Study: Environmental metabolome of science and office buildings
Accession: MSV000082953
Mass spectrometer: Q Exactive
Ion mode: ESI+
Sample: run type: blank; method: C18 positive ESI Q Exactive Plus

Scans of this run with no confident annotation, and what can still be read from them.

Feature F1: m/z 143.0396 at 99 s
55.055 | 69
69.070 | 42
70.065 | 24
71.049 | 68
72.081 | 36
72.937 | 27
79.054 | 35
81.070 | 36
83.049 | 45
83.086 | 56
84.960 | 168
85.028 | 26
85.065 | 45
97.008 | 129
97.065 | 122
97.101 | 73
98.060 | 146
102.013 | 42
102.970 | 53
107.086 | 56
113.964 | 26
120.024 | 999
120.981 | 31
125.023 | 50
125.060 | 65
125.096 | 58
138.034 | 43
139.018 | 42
Low-mass fragments fit 98.060 C5H8NO+, 97.065 C6H9O+, 71.049 C4H7O+.

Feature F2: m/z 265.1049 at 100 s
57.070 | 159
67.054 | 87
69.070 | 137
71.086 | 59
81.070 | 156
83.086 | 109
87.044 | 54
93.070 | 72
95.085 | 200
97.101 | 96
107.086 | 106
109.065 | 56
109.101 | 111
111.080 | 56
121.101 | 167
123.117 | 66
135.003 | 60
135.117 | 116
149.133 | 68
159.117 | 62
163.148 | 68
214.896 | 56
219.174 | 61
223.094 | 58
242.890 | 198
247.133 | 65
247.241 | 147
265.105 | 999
Tentative composition C12H18NaO5+. A better scan would help confirm this. (p = 0.67).
Peaks:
265.105 C12H18NaO5+ (precursor)
223.094 C10H16NaO4+ loss of C2H2O
135.117 C10H15+
123.117 C9H15+
111.080 C7H11O+
109.101 C8H13+
109.065 C7H9O+
107.086 C8H11+
97.101 C7H13+
95.085 C7H11+
93.070 C7H9+
87.044 C4H7O2+
83.086 C6H11+
81.070 C6H9+
71.086 C5H11+
69.070 C5H9+
67.054 C5H7+
57.070 C4H9+

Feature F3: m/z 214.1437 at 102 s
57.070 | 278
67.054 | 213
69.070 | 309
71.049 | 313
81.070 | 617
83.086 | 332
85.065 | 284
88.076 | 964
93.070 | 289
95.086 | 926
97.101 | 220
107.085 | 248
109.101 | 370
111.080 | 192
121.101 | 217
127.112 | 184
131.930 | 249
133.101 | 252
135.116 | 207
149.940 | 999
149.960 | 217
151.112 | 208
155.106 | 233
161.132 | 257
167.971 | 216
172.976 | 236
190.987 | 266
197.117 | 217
The ion is C11H20NO3+. (p = 0.99).
Peaks:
197.117 C11H17O3+ loss of NH3
155.106 C9H15O2+ loss of C2H5NO
151.112 C10H15O+ loss of CH5NO2
135.116 C10H15+ loss of CH5NO3
133.101 C10H13+ loss of CH7NO3
127.112 C8H15O+ loss of C3H5NO2
111.080 C7H11O+
109.101 C8H13+
107.085 C8H11+
97.101 C7H13+
95.086 C7H11+
93.070 C7H9+
85.065 C5H9O+
83.086 C6H11+
81.070 C6H9+
71.049 C4H7O+
69.070 C5H9+
67.054 C5H7+
57.070 C4H9+

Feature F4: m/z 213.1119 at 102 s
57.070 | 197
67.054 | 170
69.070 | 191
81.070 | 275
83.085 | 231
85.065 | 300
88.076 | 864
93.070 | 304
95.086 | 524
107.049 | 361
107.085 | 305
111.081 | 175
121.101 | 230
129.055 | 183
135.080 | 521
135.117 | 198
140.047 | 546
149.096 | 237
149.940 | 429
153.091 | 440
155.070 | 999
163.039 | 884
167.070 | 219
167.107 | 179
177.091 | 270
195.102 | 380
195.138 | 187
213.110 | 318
C11H17O4+; most likely C11H16O4 as [M+H]+. No structure assigned. A better scan would help confirm this. (p = 0.87).
Peaks:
213.110 C11H17O4+ (precursor)
195.102 C11H15O3+ loss of H2O
177.091 C11H13O2+ loss of 2 H2O
167.107 C10H15O2+ loss of CH2O2
167.070 C9H11O3+ loss of C2H6O
155.070 C8H11O3+ loss of C3H6O
153.091 C9H13O2+ loss of C2H4O2
149.096 C10H13O+ loss of CH2O2 + H2O
140.047 C7H8O3+•
135.117 C10H15+ loss of CH2O4
135.080 C9H11O+ loss of C2H6O3
129.055 C6H9O3+ loss of C5H8O
111.081 C7H11O+
107.085 C8H11+
107.049 C7H7O+
95.086 C7H11+
93.070 C7H9+
85.065 C5H9O+
83.085 C6H11+
81.070 C6H9+
69.070 C5H9+
67.054 C5H7+
57.070 C4H9+

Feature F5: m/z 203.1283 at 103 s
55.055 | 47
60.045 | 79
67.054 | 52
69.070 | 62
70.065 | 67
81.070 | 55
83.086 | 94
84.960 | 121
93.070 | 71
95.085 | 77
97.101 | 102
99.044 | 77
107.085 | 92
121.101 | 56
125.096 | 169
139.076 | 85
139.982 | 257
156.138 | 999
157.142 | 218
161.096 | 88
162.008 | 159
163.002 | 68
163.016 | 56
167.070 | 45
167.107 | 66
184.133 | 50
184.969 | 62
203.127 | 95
Tentative composition C10H19O4+. A better scan would help confirm this. Some main peaks are unassigned, so the spectrum may be mixed.

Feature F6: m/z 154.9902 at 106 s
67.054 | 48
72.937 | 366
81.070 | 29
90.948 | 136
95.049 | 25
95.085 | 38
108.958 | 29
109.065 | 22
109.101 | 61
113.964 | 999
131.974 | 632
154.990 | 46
Likely inorganic or metal-containing ion. (p = 0.80)

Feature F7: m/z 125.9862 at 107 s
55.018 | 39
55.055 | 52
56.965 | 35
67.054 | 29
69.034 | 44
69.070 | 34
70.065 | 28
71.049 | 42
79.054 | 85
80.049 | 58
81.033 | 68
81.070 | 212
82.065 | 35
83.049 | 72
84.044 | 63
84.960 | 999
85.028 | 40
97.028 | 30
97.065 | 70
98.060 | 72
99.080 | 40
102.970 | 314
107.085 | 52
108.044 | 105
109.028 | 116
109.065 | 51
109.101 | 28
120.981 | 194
Likely calcium adduct ion: CaC3H4NO2+. (p = 0.65)

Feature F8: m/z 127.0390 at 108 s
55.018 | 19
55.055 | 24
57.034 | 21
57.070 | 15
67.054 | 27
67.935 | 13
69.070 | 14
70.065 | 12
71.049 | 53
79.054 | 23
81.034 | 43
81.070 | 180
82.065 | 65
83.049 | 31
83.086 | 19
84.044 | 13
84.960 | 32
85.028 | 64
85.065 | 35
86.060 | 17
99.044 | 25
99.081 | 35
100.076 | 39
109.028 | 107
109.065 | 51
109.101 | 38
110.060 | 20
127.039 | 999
The ion is C6H7O3+.

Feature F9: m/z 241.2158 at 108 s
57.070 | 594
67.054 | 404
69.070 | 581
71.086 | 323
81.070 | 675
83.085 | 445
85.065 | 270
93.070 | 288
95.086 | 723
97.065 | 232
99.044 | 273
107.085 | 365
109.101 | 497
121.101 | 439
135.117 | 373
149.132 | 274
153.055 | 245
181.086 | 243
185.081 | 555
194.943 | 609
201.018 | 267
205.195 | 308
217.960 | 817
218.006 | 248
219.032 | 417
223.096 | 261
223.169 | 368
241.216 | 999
The ion is C15H29O2+. (p = 0.99).
Peaks:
241.216 C15H29O2+ (precursor)
205.195 C15H25+ loss of 2 H2O
109.101 C8H13+
107.085 C8H11+
99.044 C5H7O2+
97.065 C6H9O+
95.086 C7H11+
93.070 C7H9+
85.065 C5H9O+
83.085 C6H11+
81.070 C6H9+
71.086 C5H11+
69.070 C5H9+
67.054 C5H7+
57.070 C4H9+

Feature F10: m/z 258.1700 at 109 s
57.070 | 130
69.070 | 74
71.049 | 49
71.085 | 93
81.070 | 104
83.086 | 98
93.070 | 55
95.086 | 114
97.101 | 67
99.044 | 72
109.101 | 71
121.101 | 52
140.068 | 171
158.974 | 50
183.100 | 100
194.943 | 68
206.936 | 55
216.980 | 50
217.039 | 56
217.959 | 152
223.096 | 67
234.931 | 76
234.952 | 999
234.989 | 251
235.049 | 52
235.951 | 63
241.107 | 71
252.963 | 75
Tentative composition C13H24NO4+. Some main peaks are unassigned, so the spectrum may be mixed.

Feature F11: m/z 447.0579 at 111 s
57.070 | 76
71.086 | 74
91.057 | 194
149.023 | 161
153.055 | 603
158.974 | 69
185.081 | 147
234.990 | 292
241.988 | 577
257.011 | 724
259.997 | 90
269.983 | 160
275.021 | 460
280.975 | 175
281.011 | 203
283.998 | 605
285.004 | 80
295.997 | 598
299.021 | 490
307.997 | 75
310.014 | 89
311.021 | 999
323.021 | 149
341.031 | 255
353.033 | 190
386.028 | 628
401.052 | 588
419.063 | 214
Neutral losses: CO to 419.063, CH2O2 to 401.052. Low-mass fragments fit 153.055 C8H9O3+, 71.086 C5H11+, 57.070 C4H9+. Tentative formulas, best first: C16H16N4NaO8S+ (100% of fragment height).

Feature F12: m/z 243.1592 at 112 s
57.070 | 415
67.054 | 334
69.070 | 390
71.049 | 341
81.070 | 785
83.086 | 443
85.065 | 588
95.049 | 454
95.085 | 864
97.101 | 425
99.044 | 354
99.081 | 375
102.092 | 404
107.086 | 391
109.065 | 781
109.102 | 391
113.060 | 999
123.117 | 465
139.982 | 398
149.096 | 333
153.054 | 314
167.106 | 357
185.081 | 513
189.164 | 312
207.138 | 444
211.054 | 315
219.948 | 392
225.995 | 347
C13H23O4+; most likely C13H22O4 as [M+H]+. No structure assigned. (p = 0.79).
Peaks:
207.138 C13H19O2+ loss of 2 H2O
185.081 C9H13O4+ loss of C4H10
167.106 C10H15O2+ loss of C3H8O2
149.096 C10H13O+ loss of C3H10O3
123.117 C9H15+
113.060 C6H9O2+
109.102 C8H13+
109.065 C7H9O+
107.086 C8H11+
99.081 C6H11O+
99.044 C5H7O2+
97.101 C7H13+
95.085 C7H11+
95.049 C6H7O+
85.065 C5H9O+
83.086 C6H11+
81.070 C6H9+
71.049 C4H7O+
69.070 C5H9+
67.054 C5H7+
57.070 C4H9+

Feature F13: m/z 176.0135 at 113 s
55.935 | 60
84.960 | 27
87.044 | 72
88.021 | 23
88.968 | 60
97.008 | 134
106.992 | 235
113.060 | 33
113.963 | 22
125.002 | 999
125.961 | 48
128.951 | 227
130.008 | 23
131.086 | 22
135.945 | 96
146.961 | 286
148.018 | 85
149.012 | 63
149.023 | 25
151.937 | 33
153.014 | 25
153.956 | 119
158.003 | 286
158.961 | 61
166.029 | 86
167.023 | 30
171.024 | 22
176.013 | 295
Neutral losses: H2O to 158.003.

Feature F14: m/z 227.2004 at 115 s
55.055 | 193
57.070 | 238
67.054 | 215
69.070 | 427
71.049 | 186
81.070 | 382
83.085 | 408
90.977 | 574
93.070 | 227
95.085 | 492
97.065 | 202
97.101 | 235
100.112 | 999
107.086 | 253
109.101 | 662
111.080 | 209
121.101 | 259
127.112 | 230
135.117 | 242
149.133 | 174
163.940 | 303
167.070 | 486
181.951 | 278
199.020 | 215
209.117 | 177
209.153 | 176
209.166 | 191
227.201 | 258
The ion is C14H27O2+. (p = 0.98).
Peaks:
227.201 C14H27O2+ (precursor)
149.133 C11H17+ loss of C3H10O2
127.112 C8H15O+
111.080 C7H11O+
109.101 C8H13+
107.086 C8H11+
97.101 C7H13+
97.065 C6H9O+
95.085 C7H11+
93.070 C7H9+
83.085 C6H11+
81.070 C6H9+
71.049 C4H7O+
69.070 C5H9+
67.054 C5H7+
57.070 C4H9+
55.055 C4H7+

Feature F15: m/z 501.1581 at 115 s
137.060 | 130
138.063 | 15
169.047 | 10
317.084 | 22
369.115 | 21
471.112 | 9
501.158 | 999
[M+Na]+ of C20H30O13; a weak lead is Kelampayoside A, COc1cc(OC2OC(COC3OCC(O)(CO)C3O)C(O)C(O)C2O)cc(OC)c1OC or something close to it. (p = 0.62).
Peaks:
501.158 C20H30NaO13+ (precursor)
471.112 C18H24NaO13+ loss of C2H6
369.115 C15H22NaO9+
317.084 C11H18NaO9+
169.047 C6H10NaO4+
137.060 C8H9O2+
Ranked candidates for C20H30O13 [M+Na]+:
Kelampayoside A, COc1cc(OC2OC(COC3OCC(O)(CO)C3O)C(O)C(O)C2O)cc(OC)c1OC: 0.10
COc1cc(OC2OC(COC3OCC(O)C(O)C3O)C(O)C(O)C2O)cc(OC)c1OC: 0.05
none of these: 0.85

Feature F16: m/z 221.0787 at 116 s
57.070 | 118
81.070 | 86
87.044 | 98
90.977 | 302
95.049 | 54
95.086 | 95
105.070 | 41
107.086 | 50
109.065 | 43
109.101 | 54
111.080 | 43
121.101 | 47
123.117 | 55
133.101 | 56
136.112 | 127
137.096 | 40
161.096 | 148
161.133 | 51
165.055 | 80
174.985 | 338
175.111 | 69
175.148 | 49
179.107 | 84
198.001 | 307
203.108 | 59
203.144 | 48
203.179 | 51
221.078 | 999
Tentative composition C10H14NaO4+. A better scan would help confirm this.

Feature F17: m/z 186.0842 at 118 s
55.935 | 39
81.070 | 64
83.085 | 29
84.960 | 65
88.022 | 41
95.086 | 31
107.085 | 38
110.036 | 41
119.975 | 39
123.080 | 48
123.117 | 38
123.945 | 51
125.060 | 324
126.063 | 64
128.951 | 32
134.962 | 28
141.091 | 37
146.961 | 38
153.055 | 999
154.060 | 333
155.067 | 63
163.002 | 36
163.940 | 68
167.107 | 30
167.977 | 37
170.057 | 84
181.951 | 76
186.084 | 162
C9H13O4+; most likely C9H12O4 as [M+H]+. No structure assigned. The selected precursor is its M+1 isotope peak. (p = 0.92)

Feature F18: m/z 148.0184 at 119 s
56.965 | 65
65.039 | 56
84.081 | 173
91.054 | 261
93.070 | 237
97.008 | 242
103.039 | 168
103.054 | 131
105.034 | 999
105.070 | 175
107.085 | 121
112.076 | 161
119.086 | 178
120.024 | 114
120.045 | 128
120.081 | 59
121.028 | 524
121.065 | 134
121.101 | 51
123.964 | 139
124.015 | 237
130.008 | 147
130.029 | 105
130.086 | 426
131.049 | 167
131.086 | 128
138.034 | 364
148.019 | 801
Neutral losses: H2O to 130.008, CO to 120.024. Low-mass fragments fit 103.039 C4H7O3+.

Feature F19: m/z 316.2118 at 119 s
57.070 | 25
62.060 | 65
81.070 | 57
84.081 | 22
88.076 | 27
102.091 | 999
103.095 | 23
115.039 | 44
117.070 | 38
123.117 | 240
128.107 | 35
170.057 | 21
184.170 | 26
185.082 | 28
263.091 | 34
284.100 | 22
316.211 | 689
C16H30NO5+; most likely C16H29NO5 as [M+H]+. No structure assigned. Likely class: Fatty Acyls. (p = 0.89).
Peaks:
316.211 C16H30NO5+ (precursor)
123.117 C9H15+
115.039 C5H7O3+
102.091 C5H12NO+
81.070 C6H9+
62.060 C2H8NO+
Ranked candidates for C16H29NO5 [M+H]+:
COC(=O)CCC(=O)OCCN1C(C)(C)CC(O)CC1(C)C: 0.11
CC1(C)CC(OC(=O)CCCC(=O)O)CC(C)(C)N1CCO (in silico): 0.03
COC(=O)CCC(=O)OC1CC(C)(C)N(CCO)C(C)(C)C1 (in silico): 0.03
none of these: 0.83
